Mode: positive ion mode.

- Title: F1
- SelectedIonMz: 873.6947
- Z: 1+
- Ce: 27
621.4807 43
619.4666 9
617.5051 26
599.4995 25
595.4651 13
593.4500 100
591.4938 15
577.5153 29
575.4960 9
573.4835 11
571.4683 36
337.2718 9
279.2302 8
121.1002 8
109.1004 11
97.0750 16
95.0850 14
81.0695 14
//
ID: Tentative composition C55H94NaO6+. Eluted at 14.2 min.

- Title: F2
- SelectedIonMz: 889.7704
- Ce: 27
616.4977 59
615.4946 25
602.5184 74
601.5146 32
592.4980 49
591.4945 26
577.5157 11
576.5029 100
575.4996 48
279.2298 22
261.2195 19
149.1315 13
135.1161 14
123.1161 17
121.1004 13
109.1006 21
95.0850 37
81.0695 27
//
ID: Ion formula C55H102NO7+; adduct and structure open. What was isolated is the M+1 isotope of that ion. Eluted at 14.2 min.

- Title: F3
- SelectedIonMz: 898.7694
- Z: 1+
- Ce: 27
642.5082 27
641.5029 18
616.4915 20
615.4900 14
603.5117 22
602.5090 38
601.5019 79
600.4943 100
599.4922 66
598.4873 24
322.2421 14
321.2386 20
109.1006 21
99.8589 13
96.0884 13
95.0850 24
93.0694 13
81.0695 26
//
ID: Tentative composition C57H102NO6+. What was isolated is the M+2 isotope of that ion. Eluted at 14.2 min.

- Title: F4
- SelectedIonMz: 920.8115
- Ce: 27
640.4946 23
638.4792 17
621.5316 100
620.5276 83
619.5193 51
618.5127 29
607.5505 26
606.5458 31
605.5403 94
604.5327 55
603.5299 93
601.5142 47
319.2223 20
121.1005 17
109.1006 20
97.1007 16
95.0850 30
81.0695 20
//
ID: Fragments with one fitting formula: 121.1005 C9H13+, 109.1006 C8H13+, 97.1007 C7H13+, 95.0850 C7H11+, 81.0695 C6H9+. No formula scored well. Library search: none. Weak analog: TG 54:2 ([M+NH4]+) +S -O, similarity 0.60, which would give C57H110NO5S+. Eluted at 14.1 min.

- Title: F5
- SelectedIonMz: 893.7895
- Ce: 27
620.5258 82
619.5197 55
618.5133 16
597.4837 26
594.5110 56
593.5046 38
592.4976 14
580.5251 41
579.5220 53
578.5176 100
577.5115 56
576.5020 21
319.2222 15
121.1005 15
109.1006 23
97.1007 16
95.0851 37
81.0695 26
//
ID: Ion formula C54H105N2O7+; adduct and structure open. Another ion of the same compound would help confirm this. Eluted at 14.1 min.

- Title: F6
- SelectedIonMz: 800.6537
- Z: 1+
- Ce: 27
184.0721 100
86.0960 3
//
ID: Probably PC O-38:2, C46H90NO7P, as [M+H]+. Eluted at 14.1 min.

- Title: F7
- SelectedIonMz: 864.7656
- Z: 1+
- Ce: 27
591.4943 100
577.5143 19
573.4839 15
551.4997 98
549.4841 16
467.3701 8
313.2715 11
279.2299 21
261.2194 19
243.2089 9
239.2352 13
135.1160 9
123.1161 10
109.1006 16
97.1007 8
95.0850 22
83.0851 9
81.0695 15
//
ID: Tentative composition C53H102NO7+. Eluted at 14.2 min.

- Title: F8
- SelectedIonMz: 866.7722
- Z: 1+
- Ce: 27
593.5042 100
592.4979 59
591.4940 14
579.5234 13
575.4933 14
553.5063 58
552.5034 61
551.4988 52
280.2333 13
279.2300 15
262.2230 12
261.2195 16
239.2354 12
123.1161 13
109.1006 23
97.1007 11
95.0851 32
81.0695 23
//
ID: Ion formula C53H102NO7+; adduct and structure open. What was isolated is the M+2 isotope of that ion. Eluted at 14.1 min.

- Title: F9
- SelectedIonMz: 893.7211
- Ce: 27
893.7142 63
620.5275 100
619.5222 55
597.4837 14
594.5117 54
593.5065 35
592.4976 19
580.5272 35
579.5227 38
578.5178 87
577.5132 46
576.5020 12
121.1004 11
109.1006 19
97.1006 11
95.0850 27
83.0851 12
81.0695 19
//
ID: Tentative composition C55H98NaO7+. The spectrum may be mixed. Eluted at 14.1 min.

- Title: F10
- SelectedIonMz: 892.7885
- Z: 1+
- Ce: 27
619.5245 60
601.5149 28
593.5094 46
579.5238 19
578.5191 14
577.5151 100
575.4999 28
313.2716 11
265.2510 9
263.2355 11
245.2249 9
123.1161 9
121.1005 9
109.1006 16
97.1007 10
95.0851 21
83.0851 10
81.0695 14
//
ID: Tentative composition C55H104NO7+. Eluted at 14.2 min.

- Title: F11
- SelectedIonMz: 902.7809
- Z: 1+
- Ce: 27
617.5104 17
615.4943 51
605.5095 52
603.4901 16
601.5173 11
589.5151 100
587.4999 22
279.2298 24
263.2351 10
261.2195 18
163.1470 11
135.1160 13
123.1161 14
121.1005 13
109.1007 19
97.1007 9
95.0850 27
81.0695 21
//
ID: Tentative composition C56H104NO7+. Eluted at 14.1 min.

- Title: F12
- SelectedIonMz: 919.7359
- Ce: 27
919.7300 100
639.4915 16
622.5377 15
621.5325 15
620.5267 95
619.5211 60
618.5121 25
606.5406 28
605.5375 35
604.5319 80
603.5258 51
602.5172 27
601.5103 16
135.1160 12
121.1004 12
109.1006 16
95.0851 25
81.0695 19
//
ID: Tentative composition C57H100NaO7+. The spectrum may be mixed. Eluted at 14.1 min.

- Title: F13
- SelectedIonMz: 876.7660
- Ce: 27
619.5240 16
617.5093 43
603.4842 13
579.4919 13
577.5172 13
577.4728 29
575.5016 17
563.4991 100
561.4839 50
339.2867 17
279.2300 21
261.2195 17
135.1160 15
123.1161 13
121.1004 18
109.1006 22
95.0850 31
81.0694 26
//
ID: Tentative composition C54H102NO7+. Eluted at 14.1 min.

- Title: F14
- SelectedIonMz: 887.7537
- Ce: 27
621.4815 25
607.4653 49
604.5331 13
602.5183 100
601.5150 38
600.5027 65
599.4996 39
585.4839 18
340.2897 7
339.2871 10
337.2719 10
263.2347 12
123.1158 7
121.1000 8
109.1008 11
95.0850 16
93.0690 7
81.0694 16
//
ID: Fragments with one fitting formula: 123.1158 C9H15+, 109.1008 C8H13+, 95.0850 C7H11+, 93.0690 C7H9+, 81.0694 C6H9+. No formula scored well. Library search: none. Eluted at 14.2 min.

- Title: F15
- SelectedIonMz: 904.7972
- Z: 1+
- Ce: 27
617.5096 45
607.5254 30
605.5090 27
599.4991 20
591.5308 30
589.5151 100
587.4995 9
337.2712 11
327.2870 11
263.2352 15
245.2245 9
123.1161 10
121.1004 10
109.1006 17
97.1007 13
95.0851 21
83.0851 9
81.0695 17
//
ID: Likely formula C56H102O7 ([M+NH4]+, ion C56H106NO7+). Eluted at 14.1 min.

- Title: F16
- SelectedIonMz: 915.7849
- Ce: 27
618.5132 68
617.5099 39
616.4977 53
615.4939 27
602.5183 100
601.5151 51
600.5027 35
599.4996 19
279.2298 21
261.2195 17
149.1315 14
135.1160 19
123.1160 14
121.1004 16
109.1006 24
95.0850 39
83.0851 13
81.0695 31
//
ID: Ion formula C57H104NO7+; adduct and structure open. What was isolated is the M+1 isotope of that ion. Eluted at 14.2 min.

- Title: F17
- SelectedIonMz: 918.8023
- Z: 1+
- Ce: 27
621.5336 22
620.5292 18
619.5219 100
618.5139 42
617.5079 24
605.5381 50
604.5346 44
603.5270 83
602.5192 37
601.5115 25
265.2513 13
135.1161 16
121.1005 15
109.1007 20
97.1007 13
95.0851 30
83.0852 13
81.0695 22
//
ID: Tentative composition C57H106NO7+. What was isolated is the M+2 isotope of that ion. Eluted at 14.1 min.

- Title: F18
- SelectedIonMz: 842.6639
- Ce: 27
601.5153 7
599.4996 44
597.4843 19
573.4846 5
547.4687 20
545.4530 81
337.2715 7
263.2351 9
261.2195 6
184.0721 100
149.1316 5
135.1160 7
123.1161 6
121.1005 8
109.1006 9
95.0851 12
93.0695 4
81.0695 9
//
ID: Fragments with one fitting formula: 135.1160 C10H15+, 121.1005 C9H13+, 109.1006 C8H13+, 95.0851 C7H11+, 81.0695 C6H9+. No formula scored well. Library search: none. The spectrum may be mixed. Eluted at 14.2 min.

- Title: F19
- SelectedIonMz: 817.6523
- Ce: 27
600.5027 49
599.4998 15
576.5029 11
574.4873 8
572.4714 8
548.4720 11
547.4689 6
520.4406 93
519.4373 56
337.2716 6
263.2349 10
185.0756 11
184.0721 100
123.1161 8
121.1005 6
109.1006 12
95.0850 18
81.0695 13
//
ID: Probably PC 38:1, C46H90NO8P, as [M+H]+. What was isolated is the M+1 isotope of that ion. The spectrum may be mixed. Eluted at 14.2 min.

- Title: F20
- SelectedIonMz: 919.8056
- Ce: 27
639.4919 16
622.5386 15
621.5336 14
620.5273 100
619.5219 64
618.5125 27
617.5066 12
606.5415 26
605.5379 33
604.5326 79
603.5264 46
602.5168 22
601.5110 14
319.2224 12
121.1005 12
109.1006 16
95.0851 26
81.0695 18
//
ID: Tentative composition C56H107N2O7+. Another ion of the same compound would help confirm this. Eluted at 14.1 min.

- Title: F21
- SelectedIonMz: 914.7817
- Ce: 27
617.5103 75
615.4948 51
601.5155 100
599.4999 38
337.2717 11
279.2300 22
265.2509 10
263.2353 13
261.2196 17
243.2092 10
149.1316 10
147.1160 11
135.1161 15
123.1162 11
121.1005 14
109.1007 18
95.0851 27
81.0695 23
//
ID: Tentative composition C57H104NO7+. Eluted at 14.1 min.

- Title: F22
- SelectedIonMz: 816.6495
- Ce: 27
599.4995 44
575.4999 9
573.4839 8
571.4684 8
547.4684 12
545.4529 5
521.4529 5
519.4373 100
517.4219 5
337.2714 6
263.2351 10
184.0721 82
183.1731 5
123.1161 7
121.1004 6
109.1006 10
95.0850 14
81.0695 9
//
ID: Probably PC 38:1, C46H90NO8P, as [M+H]+. This scan alone may not settle the call. The spectrum may be mixed. Eluted at 14.2 min.

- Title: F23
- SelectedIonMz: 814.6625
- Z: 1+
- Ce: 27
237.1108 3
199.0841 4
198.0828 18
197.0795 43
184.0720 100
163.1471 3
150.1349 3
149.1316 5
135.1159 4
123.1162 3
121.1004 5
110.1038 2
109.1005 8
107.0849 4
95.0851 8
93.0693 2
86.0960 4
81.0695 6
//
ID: Fragments with one fitting formula: 121.1004 C9H13+, 109.1005 C8H13+, 95.0851 C7H11+, 81.0695 C6H9+. No formula scored well. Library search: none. Eluted at 14.2 min.

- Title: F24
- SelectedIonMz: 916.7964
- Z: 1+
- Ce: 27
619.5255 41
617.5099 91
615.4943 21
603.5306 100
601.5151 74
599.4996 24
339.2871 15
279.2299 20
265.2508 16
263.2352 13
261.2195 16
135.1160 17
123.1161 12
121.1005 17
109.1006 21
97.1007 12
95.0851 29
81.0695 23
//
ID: Tentative composition C57H106NO7+. Eluted at 14.2 min.

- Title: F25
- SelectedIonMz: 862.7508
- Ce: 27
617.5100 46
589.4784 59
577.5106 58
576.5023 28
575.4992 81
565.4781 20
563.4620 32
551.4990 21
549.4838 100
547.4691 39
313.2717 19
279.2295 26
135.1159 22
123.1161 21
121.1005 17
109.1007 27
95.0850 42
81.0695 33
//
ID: Tentative composition C53H100NO7+. Eluted at 14.1 min.

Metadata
Organism or sample type: Helicoverpa armigera
Acquired on: Thermo Fusion Tribrid Orbitrap
Study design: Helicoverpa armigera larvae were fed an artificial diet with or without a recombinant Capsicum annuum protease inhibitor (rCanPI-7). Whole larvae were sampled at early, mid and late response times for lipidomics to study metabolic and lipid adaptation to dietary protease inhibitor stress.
Medium: artificial diet
Material: whole larvae
Treatment: artificial diet (control)
Time: mid response (12-24 h)
Method: positive mode
Dataset: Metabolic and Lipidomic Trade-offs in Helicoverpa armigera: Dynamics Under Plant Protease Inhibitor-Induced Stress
